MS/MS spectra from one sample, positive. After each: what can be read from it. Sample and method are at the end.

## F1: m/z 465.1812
<120.0809, 10> <C8H10N+>, <129.1023, 7>, <130.0653, 15> <C9H8N+>, <159.0919, 100> <C10H11N2+>, <187.0868, 13> <C11H11N2O+>, <289.1188, 22>, <300.1021, 8>, <312.1011, 10> <C13H18N3O4S+>, <318.1118, 12>, <328.1117, 26> <C17H18N3O2S+>
What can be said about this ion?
Ion formula probably C21H29N4O6S+. Retention 199 s.
Possible structures for C21H28N4O6S [M+H]+ (probability): CSCCC(NC(=O)C(N)Cc1c[nH]c2ccccc12)C(=O)NC(CCC(=O)O)C(=O)O (13%); CSCCC(NC(=O)C(CCC(=O)O)NC(=O)C(N)Cc1c[nH]c2ccccc12)C(=O)O (11%); CSCCC(NC(=O)C(Cc1c[nH]c2ccccc12)NC(=O)C(N)CCC(=O)O)C(=O)O (10%); CSCCC(N)C(=O)NC(Cc1c[nH]c2ccccc12)C(=O)NC(CCC(=O)O)C(=O)O (5%); something else (61%)

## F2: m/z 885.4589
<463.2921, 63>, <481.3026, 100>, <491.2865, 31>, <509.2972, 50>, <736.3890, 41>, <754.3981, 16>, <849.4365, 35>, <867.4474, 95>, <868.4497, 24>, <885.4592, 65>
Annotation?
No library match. No formula scored well. Mass differences fit H2O to 867.4474, 2 H2O to 849.4365. Retention 317 s.

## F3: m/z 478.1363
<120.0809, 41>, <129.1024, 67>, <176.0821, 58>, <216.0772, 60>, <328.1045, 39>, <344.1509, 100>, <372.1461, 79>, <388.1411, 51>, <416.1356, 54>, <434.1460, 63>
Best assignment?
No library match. No formula scored well. Mass differences fit CO2 to 434.1460. By mass alone: 120.0809 C8H10N+. Possible markers: 120.0809 (phenylalanine immonium). Retention 151 s.

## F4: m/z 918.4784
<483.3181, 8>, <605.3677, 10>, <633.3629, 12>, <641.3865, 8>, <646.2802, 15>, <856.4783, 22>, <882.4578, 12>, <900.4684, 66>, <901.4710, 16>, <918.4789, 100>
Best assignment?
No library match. No formula scored well. Mass differences fit H2O to 900.4684, 2 H2O to 882.4578. Retention 361 s.

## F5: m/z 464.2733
<113.0598, 2> <C6H9O2+>, <123.0529, 17> <C4H8N2NaO+>, <123.0805, 2> <C8H11O+>, <208.0694, 1> <C7H11N3NaO3+>, <254.0751, 12> <C8H13N3NaO5+>, <372.2620, 3> <C20H35N3NaO2+ loss of C2H4O4>, <390.2732, 30> <C20H37N3NaO3+ loss of C2H2O3>, <391.2762, 4>, <446.2632, 6> <C22H37N3NaO5+ loss of H2O>, <464.2736, 100> <C22H39N3NaO6+ precursor>
Which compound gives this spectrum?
Ion formula probably C22H39N3NaO6+. Retention 402 s.

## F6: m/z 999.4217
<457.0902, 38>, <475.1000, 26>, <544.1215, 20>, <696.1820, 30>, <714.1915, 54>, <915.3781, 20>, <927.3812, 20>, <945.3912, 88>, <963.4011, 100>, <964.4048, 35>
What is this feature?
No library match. No formula scored well. Mass differences fit 2 H2O to 963.4011, 3 H2O to 945.3912. Retention 343 s.

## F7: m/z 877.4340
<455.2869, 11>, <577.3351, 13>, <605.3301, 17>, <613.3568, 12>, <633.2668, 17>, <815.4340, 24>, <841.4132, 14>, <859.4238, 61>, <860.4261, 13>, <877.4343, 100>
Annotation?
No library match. No formula scored well. Mass differences fit H2O to 859.4238, 2 H2O to 841.4132. Retention 316 s.

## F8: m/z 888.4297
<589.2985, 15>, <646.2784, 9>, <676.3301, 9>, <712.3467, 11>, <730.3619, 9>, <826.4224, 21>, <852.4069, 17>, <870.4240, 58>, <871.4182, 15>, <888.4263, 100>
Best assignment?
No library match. No formula scored well. Mass differences fit 2 H2O to 852.4069. Retention 290 s.

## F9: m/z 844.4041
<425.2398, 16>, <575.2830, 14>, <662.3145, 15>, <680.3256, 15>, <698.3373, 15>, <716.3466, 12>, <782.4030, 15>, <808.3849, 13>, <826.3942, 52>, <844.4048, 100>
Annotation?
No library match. No formula scored well. Mass differences fit H2O to 826.3942, 2 H2O to 808.3849. Retention 231 s.

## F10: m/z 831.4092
<409.2448, 53>, <427.2553, 88>, <437.2398, 34>, <455.2505, 66>, <682.3413, 45>, <700.3510, 32> <C30H50N7O12+>, <795.3884, 39> <C35H55N8O13+ loss of 2 H2O>, <813.3995, 100> <C35H57N8O14+ loss of H2O>, <814.4016, 21>, <831.4113, 63> <C35H59N8O15+ precursor>
Best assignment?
Ion formula probably C35H59N8O15+. Retention 244 s.

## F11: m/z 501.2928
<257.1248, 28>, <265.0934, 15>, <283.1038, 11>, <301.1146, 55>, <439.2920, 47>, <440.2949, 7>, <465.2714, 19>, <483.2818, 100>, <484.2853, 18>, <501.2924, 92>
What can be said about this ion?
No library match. No formula scored well. Mass differences fit H2O to 483.2818, 2 H2O to 465.2714. Retention 309 s.

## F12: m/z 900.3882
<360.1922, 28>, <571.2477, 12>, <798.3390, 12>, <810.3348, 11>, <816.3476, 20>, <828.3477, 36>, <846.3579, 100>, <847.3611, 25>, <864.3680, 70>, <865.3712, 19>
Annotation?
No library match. No formula scored well. Mass differences fit 2 H2O to 864.3680, 3 H2O to 846.3579. Retention 225 s.

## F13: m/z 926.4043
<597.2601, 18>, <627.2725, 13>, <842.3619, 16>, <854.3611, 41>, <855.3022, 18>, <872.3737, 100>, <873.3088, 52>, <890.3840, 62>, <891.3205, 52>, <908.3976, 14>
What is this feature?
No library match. No formula scored well. Mass differences fit 2 H2O to 890.3840, 3 H2O to 872.3737. Retention 255 s.

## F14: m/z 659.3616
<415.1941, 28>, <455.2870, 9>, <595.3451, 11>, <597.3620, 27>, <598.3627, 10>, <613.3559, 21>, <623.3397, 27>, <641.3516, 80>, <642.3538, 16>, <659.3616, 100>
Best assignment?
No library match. Ranked ion formulas (unconfirmed): C31H56NaO13+, score 0.60. Top candidate: [M+Na]+ of C31H56O13. If C31H56NaO13+: fragments: 641.3516 C31H54NaO12+, 613.3559 C30H54NaO11+, 597.3620 C30H54NaO10+, 595.3451 C30H52NaO10+, 455.2870 C21H43O10+, 415.1941 C18H32NaO9+. Mass differences fit H2O to 641.3516, 2 H2O to 623.3397, CH2O2 to 613.3559, CH2O2 + H2O to 595.3451. Retention 302 s.

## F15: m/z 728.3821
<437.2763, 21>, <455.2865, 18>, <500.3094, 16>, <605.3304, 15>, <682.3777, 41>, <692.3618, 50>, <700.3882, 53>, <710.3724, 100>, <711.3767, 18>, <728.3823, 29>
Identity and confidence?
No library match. Ranked ion formulas (unconfirmed): C34H59NNaO14+, score 0.40. Mass differences fit H2O to 710.3724, CO to 700.3882, 2 H2O to 692.3618, CH2O2 to 682.3777. Retention 298 s.

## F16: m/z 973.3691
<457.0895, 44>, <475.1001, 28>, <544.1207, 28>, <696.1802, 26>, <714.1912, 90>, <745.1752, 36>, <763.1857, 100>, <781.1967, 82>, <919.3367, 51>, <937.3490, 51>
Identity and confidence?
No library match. No formula scored well. Mass differences fit 2 H2O to 937.3490, 3 H2O to 919.3367. Retention 254 s.

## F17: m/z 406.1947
<113.0598, 5> <C6H9O2+>, <120.0808, 5> <C8H10N+>, <123.0530, 26> <C4H8N2NaO+>, <123.0805, 6> <C8H11O+>, <132.1021, 5> <C6H14NO2+>, <254.0752, 9> <C8H13N3NaO5+>, <314.1844, 5> <C16H25N3NaO2+ loss of C2H4O4>, <332.1948, 49> <C16H27N3NaO3+ loss of C2H2O3>, <388.1837, 6> <C18H27N3NaO5+ loss of H2O>, <406.1954, 100> <C18H29N3NaO6+ precursor>
Identity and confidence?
Ion formula probably C18H29N3NaO6+. Another ion of the same compound would help confirm this. Retention 270 s.

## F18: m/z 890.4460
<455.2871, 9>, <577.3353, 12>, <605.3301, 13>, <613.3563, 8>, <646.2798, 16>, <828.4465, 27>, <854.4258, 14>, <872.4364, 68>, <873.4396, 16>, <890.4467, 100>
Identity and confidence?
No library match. No formula scored well. Mass differences fit H2O to 872.4364, 2 H2O to 854.4258. Retention 315 s.

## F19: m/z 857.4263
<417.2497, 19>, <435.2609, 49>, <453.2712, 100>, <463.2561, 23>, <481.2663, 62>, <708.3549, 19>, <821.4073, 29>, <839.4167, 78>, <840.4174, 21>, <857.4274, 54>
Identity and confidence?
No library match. No formula scored well. Mass differences fit H2O to 839.4167, 2 H2O to 821.4073. Retention 274 s.

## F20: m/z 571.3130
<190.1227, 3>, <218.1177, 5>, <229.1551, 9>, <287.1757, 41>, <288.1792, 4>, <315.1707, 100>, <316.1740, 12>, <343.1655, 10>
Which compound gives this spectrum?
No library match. Ranked ion formulas (unconfirmed): C30H43N4O7+, score 0.21. Retention 354 s.

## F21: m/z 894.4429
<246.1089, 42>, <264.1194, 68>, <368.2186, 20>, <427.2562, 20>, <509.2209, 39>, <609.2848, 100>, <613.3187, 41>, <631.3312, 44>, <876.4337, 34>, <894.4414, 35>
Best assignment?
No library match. No formula scored well. Mass differences fit H2O to 876.4337. Retention 236 s.

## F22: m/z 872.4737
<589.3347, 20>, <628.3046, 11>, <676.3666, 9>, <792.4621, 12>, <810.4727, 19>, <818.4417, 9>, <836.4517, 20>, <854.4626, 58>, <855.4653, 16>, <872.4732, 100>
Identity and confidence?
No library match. No formula scored well. Mass differences fit H2O to 854.4626, 2 H2O to 836.4517, 3 H2O to 818.4417. Retention 293 s.

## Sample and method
Source: Pseudomonas sp. GV021
Mass spectrometer: Q Exactive
Study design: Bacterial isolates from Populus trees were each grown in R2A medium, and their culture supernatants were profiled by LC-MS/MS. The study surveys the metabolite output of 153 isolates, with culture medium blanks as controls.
Sample: strain: Pseudomonas sp. GV021; method: C18 reverse phase, positive mode, Q Exactive; medium: R2A; extract: methanol-water (1:1); material: culture supernatant
Title: Populus trees 153 microbial isolates
